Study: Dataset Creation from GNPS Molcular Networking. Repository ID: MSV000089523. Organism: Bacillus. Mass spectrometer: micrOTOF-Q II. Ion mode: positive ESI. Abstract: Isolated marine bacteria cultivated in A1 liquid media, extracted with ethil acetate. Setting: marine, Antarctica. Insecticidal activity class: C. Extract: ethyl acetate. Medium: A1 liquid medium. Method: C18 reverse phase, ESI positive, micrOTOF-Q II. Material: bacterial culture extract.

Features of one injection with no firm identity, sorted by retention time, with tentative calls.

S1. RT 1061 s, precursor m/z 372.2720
356.293:47 355.248:76[C20H35O5+ loss of NH3] 354.267:100 339.271:16 337.255:12 336.250:60[C20H34NO3+ loss of 2 H2O] 326.273:8 321.241:14 309.255:11 308.260:24[C19H34NO2+ loss of CH2O2 + H2O] 287.028:8 266.216:23 265.213:93[C17H29O2+] 213.167:15 159.110:8 133.101:8[C10H13+] 120.074:14 115.073:8 109.107:9 97.060:11 95.084:12[C7H11+] 92.062:8
Assignment: Likely formula C20H37NO5 ([M+H]+, ion C20H38NO5+). This scan alone may not settle the call.

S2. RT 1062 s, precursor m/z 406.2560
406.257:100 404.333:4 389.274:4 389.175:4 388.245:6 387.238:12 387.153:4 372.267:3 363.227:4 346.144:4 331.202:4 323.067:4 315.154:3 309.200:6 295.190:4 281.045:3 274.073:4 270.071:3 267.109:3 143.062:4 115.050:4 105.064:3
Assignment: Losses from the precursor: H2O to 388.245, H2S to 372.267.

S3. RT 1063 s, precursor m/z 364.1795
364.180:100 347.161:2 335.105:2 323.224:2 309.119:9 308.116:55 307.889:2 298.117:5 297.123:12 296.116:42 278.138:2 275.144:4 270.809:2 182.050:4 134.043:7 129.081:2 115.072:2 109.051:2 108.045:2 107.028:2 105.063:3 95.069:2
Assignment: Losses from the precursor: C4H8 to 308.116, C5H8 to 296.116.

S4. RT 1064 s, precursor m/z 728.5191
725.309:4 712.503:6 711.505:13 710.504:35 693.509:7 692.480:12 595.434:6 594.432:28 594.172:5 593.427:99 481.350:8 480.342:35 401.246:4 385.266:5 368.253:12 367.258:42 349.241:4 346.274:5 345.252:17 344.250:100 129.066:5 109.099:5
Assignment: Losses from the precursor: H2O to 710.504. Tentative formulas, best first: C40H75NO8P+ 0.17.

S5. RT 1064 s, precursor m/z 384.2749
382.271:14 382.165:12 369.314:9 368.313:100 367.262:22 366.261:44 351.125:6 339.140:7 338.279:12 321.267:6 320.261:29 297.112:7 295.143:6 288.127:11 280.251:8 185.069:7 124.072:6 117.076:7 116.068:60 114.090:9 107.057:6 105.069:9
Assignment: Losses from the precursor: H2O to 366.261. By mass alone: 116.068 C5H10NO2+.

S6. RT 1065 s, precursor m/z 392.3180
374.297:5 357.298:13 357.158:4 356.292:100[C24H38NO+ loss of 2 H2O] 355.218:5 340.273:4 339.277:18 321.264:14 306.202:4 288.117:4 274.208:3 265.190:3 251.046:4 144.081:3 126.098:3 119.077:2 117.065:6 115.051:3 109.093:4 107.084:5[C8H11+] 105.065:3 91.051:3
Assignment: Best ion formula, uncertain: C24H42NO3+.
Chance of each structure for C24H41NO3 [M+H]+: CC(CCC(N)=O)C1CCC2C3CCC4CC(O)CCC4(C)C3CC(O)C12C: 29%; CC(CCC(N)=O)C1CCC2C3C(O)CC4CC(O)CCC4(C)C3CCC12C: 11%; something else: 60%

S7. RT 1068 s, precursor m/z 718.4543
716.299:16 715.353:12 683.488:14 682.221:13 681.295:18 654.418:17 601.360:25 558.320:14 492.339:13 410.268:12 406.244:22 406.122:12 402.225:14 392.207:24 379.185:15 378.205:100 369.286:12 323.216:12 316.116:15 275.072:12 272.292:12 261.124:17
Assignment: Tentative formulas, best first: C40H64NO10+ 0.16.

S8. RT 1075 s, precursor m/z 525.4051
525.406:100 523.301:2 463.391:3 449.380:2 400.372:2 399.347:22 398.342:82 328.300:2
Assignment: Tentative formulas, best first: C33H53N2O3+ 0.12.

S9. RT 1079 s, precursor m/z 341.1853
341.188:100[precursor] 339.243:4 324.237:4 323.178:7 282.140:2 281.203:2 280.131:2 265.146:5 264.139:37[C18H18NO+ loss of C2H7NO2] 247.131:2 155.063:2 145.087:3[C7H13O3+] 144.080:57[C10H10N+] 124.083:3 123.078:12[C8H11O+] 118.070:3 117.068:27[C9H9+] 115.066:4 110.066:2 108.081:2 105.059:3 103.057:3
Assignment: Likely formula C20H24N2O3 ([M+H]+, ion C20H25N2O3+). Class: Indoles and derivatives.

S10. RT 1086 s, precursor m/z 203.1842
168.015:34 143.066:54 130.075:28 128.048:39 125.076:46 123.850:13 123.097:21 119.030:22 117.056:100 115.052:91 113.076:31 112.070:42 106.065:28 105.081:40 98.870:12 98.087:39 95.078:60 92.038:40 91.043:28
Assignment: Best ion formula, uncertain: C12H27S+. This scan alone may not settle the call. Much of the strong signal is not assigned to this ion.

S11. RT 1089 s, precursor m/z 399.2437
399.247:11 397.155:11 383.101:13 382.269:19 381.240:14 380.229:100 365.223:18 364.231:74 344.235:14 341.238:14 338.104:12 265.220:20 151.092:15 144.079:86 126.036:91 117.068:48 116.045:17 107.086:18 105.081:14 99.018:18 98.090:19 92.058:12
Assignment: By mass alone: 107.086 C8H11+.

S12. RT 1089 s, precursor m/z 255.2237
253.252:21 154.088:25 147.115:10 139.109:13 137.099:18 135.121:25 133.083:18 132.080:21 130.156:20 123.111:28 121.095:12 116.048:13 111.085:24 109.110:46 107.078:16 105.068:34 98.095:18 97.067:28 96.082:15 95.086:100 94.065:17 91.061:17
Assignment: No confident match or formula.

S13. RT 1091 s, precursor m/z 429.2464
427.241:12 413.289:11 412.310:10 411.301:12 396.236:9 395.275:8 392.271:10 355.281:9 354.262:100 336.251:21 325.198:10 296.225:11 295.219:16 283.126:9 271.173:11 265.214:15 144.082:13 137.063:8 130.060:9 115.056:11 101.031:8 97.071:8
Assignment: No confident match or formula.

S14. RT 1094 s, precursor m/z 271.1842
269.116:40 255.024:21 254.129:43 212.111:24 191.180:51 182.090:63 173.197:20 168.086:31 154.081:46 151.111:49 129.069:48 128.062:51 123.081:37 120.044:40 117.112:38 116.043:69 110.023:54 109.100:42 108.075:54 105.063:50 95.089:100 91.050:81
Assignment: Losses from the precursor: C3H9N to 212.111. By mass alone: 117.112 C4H13N4+.

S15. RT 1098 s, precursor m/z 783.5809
395.254:6[C26H35O3+] 394.257:2 393.293:4 392.288:10 391.289:27 376.299:8 375.289:43[C24H39O3+] 374.283:7 373.269:16[C24H37O3+] 359.290:5 358.284:25 357.279:100[C24H37O2+] 356.269:6 355.263:10[C24H35O2+] 339.273:11 338.249:6 337.246:13 321.254:3 287.221:3 109.095:2 107.076:3 105.063:2
Assignment: [M+H]+ of C48H78O8; a weak lead is CC(CCC(=O)O)C1CCC2C3C(O)CC4CC(OC(=O)CCC(C)C5CCC6C7C(O)CC8CC(O)CCC8(C)C7CC(O)C56C)CCC4(C)C3CCC12C or something close to it.
Chance of each structure for C48H78O8 [M+H]+: CC(CCC(=O)O)C1CCC2C3C(O)CC4CC(OC(=O)CCC(C)C5CCC6C7C(O)CC8CC(O)CCC8(C)C7CC(O)C56C)CCC4(C)C3CCC12C: 20%; CC(CCC(=O)OC1CCC2(C)C(C1)CC(O)C1C2CC(O)C2(C)C(C(C)CCC(=O)O)CCC12)C1CCC2C3CCC4CC(O)CCC4(C)C3CC(O)C12C: 10%; CC(CCC(=O)OC1CCC2(C)C(C1)CC(O)C1C2CC(O)C2(C)C(C(C)CCC(=O)O)CCC12)C1CCC2C3C(O)CC4CC(O)CCC4(C)C3CCC12C: 7%; something else: 63%

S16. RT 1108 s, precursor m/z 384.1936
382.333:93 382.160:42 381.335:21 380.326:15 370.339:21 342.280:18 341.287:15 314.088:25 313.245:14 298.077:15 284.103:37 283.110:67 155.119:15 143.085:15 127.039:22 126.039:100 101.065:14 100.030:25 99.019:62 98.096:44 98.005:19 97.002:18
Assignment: By mass alone: 98.096 C6H12N+.

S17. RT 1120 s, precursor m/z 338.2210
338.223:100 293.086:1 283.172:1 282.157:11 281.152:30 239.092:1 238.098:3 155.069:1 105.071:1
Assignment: Tentative formulas, best first: C21H28N3O+ 0.62. If right, neutral C21H27N3O, [M+H]+.

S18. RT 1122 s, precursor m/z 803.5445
681.912:5 591.352:5 581.188:5 540.307:5 461.252:5 460.206:5 455.315:6 454.291:12 450.210:4 438.275:6 416.192:9 415.252:7 414.272:67 413.262:100[C24H38NaO4+] 393.264:5 383.328:6 338.228:8 327.137:4 282.160:5 281.139:6[C15H21O5+] 274.158:5 130.095:5
Assignment: Best ion formula, uncertain: C48H76NaO8+.
Chance of each structure for C24H38O4 [2M+Na]+: CC(CCC(=O)O)C1CCC2C3CC(=O)C4CC(O)CCC4(C)C3CCC12C: 4%; 3a,7k-chenodeoxy-cholic-acid, CC(CCC(=O)O)C1CCC2C3C(=O)CC4CC(O)CCC4(C)C3CCC12C: 4%; Dioctyl Phthalate, CCCCCCCCOC(=O)c1ccccc1C(=O)OCCCCCCCC: 3%; something else: 89%

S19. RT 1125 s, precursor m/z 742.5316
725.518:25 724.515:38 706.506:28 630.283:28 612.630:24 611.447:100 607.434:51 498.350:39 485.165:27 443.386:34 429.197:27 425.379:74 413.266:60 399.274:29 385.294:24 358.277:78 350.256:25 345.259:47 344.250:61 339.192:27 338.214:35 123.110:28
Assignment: Losses from the precursor: H2O to 724.515, 2 H2O to 706.506.

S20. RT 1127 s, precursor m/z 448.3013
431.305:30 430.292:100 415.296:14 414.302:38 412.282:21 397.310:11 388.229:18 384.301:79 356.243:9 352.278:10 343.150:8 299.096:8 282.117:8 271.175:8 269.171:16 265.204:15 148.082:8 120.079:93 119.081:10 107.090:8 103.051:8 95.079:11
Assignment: Losses from the precursor: H2O to 430.292. Tentative formulas, best first: C21H42N3O7+ 0.13.

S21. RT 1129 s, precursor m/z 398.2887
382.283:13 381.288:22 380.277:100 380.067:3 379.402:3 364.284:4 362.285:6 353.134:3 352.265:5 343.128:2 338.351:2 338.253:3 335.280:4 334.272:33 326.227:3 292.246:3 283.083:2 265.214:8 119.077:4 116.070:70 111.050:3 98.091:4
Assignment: Losses from the precursor: H2O to 380.277, CH2O2 + H2O to 334.272. Tentative formulas, best first: C22H40NO5+ 0.87; C20H41NNaO5+ 0.13. If right, neutral C22H39NO5, [M+H]+. Assuming C22H40NO5+: main product ions: 380.277 C22H38NO4+, 334.272 C21H36NO2+, 265.214 C17H29O2+, 116.070 C5H10NO2+. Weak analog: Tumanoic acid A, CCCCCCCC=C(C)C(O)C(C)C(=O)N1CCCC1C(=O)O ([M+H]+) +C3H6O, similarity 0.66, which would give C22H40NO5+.

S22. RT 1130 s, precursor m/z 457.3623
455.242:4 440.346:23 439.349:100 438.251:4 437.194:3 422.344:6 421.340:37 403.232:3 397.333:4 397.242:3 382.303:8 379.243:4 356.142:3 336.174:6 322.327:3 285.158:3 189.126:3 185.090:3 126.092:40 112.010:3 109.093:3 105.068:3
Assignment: Losses from the precursor: H2O to 439.349, 2 H2O to 421.340. Tentative formulas, best first: C25H49N2O5+ 0.74. If right, neutral C25H48N2O5, [M+H]+. Assuming C25H49N2O5+: main product ions: 439.349 C25H47N2O4+, 421.340 C25H45N2O3+, 126.092 C7H12NO+.
